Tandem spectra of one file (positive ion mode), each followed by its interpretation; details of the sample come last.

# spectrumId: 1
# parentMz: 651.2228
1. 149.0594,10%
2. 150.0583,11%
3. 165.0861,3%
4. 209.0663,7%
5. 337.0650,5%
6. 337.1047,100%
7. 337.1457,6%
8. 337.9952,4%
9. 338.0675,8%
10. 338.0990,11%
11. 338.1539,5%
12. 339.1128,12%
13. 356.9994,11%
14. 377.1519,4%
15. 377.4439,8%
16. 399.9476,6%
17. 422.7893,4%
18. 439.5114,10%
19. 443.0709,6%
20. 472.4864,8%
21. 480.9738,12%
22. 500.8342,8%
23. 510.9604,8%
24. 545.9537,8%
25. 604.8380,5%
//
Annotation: Tentative composition C36H36NaO10+. This scan alone may not settle the call. Retention 70 s.
Peak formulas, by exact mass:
  149.0594 C9H9O2+
  209.0663 C7H13O7+
  337.1047 C18H18NaO5+
  338.0990 C16H18O8+•
  377.1519 C25H22NaO2+

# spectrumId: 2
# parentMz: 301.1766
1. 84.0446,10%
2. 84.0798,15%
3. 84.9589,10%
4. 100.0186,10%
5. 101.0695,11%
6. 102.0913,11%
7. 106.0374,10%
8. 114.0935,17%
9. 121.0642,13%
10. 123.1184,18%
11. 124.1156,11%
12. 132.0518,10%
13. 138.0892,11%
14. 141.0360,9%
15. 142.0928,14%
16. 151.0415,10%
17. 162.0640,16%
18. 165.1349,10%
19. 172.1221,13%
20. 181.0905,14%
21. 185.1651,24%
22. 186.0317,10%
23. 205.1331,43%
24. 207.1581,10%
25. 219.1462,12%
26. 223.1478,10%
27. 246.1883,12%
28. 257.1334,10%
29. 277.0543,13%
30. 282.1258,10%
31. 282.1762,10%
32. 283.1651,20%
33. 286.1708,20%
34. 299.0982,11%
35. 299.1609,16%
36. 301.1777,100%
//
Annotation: Losses from the precursor: H2O to 283.1651. Low-mass fragments fit 102.0913 C5H12NO+, 84.0446 C4H6NO+. Possible markers: 84.0446 (glutamate or glutamine fragment). Retention 154 s.

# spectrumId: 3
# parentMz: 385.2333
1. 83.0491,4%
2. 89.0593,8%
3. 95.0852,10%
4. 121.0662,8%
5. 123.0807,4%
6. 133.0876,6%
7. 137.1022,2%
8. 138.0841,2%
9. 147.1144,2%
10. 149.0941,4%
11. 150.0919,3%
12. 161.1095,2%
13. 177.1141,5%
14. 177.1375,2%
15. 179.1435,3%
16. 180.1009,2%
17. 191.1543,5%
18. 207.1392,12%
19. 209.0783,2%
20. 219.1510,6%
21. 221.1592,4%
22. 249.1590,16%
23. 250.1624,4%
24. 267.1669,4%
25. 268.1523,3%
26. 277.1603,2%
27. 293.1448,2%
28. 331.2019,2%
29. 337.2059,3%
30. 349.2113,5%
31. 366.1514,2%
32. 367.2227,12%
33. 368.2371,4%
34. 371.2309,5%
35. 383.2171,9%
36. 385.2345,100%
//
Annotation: Losses from the precursor: H2O to 367.2227, 2 H2O to 349.2113, 3 H2O to 331.2019. Low-mass fragments fit 150.0919 C9H12NO+, 123.0807 C8H11O+, 95.0852 C7H11+, 89.0593 C4H9O2+, 83.0491 C5H7O+. Possible markers: 89.0593 (polyethylene glycol unit). Retention 166 s.

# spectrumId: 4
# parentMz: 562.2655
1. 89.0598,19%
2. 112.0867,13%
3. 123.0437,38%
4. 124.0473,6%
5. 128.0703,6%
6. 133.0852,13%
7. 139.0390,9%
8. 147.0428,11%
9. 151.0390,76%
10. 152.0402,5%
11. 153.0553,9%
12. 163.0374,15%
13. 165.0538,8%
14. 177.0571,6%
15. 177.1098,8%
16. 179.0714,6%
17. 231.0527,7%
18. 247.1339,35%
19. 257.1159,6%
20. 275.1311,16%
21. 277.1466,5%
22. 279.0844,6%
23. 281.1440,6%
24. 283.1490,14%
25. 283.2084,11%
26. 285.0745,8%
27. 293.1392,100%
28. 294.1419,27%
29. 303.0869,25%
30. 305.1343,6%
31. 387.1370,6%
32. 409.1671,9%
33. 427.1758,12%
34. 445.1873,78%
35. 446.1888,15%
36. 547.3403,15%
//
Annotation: Low-mass fragments fit 153.0553 C8H9O3+, 139.0390 C7H7O3+, 128.0703 C6H10NO2+, 112.0867 C5H10N3+, 89.0598 C4H9O2+. Possible markers: 89.0598 (polyethylene glycol unit). Retention 172 s.

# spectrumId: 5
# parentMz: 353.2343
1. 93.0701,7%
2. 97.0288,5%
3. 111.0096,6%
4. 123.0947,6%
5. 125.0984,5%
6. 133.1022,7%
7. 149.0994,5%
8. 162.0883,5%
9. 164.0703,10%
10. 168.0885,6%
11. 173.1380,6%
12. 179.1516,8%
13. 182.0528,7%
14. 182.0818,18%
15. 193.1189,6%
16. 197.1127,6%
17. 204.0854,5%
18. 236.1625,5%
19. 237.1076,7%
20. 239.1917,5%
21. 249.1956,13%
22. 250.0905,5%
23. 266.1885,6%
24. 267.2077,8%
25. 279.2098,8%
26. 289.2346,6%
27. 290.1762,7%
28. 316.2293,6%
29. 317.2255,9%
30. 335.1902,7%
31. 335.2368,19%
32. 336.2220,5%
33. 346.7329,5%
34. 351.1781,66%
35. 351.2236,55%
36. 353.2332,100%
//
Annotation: Low-mass fragments fit 97.0288 C5H5O2+, 93.0701 C7H9+. Retention 183 s.

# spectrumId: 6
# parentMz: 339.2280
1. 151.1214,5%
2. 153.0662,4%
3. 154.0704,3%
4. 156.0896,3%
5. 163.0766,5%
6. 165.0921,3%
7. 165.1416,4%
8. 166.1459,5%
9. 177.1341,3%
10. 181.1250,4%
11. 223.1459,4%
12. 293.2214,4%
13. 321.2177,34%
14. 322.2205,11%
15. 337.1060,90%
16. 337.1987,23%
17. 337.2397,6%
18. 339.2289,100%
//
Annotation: Tentative composition C18H31N2O4+. Retention 185 s.

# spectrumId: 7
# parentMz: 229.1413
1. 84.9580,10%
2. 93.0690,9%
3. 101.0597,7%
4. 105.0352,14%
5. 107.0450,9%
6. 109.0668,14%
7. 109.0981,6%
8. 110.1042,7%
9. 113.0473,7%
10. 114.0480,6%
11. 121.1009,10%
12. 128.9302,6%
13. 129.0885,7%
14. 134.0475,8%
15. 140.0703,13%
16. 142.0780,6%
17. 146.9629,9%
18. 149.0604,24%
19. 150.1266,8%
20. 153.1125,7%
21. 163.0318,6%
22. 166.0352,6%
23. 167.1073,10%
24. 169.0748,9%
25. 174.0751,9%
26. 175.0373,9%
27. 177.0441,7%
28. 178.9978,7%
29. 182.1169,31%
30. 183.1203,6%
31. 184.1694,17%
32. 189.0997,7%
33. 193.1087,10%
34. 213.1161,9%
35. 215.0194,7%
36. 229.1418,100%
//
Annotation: Low-mass fragments fit 121.1009 C9H13+. Retention 185 s.

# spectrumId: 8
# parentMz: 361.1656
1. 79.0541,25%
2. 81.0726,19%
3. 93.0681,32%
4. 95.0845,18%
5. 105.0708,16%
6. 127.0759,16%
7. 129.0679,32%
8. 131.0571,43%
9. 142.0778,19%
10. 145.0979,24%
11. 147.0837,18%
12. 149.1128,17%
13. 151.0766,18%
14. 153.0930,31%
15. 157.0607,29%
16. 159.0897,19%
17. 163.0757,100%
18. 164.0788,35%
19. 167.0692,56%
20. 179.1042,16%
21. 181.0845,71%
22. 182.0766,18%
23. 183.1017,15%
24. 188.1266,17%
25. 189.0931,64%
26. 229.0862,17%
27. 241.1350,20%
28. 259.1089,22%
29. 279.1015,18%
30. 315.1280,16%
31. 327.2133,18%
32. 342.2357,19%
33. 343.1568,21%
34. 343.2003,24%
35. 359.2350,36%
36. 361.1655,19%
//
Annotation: The ion at 181.0845 would be the monomer if this is a proton-bound dimer. Low-mass fragments fit 157.0607 C6H9N2O3+, 127.0759 C7H11O2+, 79.0541 C6H7+. Retention 186 s.

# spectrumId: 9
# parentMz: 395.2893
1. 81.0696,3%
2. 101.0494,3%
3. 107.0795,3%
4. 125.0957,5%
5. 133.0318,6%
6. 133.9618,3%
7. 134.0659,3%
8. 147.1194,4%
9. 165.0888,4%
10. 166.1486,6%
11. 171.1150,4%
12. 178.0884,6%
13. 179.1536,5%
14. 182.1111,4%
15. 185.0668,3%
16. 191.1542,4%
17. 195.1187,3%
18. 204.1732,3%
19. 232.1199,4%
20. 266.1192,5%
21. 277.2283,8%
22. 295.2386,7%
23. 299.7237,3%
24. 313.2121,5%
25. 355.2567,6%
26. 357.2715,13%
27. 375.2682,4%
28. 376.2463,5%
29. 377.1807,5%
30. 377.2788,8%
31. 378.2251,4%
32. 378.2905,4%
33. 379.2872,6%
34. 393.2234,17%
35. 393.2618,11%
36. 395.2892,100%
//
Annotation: Tentative composition C22H39N2O4+. This scan alone may not settle the call. Retention 205 s.

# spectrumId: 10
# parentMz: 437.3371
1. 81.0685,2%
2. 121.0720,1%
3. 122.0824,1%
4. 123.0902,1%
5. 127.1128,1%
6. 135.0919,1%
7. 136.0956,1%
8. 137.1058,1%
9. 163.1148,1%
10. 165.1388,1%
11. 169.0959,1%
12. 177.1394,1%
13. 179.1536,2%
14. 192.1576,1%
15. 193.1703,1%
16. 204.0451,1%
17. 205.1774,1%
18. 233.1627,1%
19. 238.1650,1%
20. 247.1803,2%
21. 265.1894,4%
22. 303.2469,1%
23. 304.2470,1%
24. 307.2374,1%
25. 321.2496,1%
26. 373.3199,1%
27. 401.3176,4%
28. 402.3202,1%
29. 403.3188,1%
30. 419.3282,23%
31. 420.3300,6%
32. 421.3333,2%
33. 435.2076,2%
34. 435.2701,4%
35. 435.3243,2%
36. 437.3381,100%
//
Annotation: Tentative composition C25H45N2O4+. Retention 228 s.
Peak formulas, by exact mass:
  135.0919 C8H11N2+
  165.1388 C10H17N2+
  179.1536 C11H19N2+
  193.1703 C12H21N2+
  247.1803 C15H23N2O+
  307.2374 C18H31N2O2+
  373.3199 C24H41N2O+ loss of CH2O2 + H2O
  401.3176 C25H41N2O2+ loss of 2 H2O
  419.3282 C25H43N2O3+ loss of H2O
  437.3381 C25H45N2O4+ (precursor)

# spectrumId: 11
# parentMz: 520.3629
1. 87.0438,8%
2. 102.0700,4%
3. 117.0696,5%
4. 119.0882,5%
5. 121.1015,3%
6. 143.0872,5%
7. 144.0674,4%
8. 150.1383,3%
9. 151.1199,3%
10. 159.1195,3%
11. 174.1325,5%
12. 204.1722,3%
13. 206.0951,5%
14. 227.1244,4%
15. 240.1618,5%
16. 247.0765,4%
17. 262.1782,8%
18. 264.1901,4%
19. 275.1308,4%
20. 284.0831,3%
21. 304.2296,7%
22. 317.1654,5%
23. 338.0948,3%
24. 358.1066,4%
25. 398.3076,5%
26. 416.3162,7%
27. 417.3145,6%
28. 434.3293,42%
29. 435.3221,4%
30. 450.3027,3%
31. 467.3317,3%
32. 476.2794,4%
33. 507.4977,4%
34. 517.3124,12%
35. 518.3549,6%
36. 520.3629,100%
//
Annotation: Low-mass fragments fit 121.1015 C9H13+, 117.0696 C9H9+, 87.0438 C4H7O2+. Retention 228 s.

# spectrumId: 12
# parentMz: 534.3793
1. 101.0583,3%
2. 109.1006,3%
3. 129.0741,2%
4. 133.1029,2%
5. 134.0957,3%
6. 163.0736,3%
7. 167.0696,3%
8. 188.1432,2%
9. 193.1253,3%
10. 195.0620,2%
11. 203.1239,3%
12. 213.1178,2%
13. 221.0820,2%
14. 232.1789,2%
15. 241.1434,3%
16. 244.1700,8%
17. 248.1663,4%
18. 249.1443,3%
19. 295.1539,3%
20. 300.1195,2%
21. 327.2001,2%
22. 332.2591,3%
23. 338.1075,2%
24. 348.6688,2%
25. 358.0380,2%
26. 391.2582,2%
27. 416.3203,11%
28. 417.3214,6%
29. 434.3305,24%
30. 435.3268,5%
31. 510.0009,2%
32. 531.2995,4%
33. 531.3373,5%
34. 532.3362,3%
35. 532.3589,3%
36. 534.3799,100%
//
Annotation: Tentative composition C31H52NO6+. Retention 232 s.

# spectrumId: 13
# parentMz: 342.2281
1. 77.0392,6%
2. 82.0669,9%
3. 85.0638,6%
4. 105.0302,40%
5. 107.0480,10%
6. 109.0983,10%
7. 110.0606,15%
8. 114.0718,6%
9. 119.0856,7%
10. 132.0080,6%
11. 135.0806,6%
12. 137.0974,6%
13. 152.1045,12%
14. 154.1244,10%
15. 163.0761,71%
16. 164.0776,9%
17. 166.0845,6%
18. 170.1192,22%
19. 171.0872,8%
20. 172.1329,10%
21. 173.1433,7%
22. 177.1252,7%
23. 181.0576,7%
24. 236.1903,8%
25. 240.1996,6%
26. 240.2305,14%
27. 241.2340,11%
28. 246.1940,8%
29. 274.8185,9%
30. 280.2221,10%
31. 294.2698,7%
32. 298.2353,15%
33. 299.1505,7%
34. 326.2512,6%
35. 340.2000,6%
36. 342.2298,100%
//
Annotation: Low-mass fragments fit 135.0806 C9H11O+, 119.0856 C9H11+, 110.0606 C6H8NO+, 77.0392 C6H5+. Retention 233 s.

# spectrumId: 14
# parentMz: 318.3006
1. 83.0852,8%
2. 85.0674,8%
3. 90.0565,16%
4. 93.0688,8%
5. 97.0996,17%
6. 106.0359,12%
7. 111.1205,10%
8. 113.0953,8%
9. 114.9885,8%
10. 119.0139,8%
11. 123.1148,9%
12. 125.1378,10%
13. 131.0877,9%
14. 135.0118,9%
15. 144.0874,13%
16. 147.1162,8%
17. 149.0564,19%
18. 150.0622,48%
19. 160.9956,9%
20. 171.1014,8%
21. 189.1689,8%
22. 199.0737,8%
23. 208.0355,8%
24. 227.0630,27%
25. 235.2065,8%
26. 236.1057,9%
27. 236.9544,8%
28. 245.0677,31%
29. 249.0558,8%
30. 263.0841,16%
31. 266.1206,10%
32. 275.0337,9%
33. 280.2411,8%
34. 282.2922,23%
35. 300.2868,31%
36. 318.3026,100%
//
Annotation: Low-mass fragments fit 83.0852 C6H11+. Retention 270 s.

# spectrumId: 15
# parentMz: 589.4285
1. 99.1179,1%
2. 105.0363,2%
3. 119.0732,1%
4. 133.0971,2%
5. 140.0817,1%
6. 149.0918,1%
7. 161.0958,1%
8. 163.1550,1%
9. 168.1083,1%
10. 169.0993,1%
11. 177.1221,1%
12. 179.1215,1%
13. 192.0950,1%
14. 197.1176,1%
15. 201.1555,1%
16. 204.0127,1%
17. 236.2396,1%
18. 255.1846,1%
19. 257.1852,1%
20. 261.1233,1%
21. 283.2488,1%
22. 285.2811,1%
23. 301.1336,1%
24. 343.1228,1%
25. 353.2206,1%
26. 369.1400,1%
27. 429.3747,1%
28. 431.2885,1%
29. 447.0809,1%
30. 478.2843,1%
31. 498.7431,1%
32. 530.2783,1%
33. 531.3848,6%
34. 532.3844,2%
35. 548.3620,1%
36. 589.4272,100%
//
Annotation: Low-mass fragments fit 163.1550 C6H19N4O+, 149.0918 C5H13N2O3+, 140.0817 C6H10N3O+, 133.0971 C5H13N2O2+. Retention 379 s.

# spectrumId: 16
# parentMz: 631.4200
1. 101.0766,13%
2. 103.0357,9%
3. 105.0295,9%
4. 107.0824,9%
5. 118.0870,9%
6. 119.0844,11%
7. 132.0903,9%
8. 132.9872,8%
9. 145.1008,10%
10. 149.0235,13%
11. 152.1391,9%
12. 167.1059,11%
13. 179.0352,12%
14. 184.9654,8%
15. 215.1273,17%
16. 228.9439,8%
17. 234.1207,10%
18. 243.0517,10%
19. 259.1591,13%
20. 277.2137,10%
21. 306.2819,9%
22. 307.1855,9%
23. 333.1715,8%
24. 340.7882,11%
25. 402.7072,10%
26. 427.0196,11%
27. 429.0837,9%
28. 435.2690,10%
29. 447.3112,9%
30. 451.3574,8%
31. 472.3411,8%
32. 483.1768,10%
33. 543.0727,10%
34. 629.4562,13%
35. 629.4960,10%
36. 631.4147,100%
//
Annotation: Tentative composition C35H60NaO8+. Another ion of the same compound would help confirm this. Retention 420 s.

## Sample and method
Organism: Homo sapiens
Acquired on: maXis
Recent antibiotic use: <6 months
Extract: ethanol extraction
Material: stool
Data set: CMI - UVA Fecal Metabolomics 10.11.2018
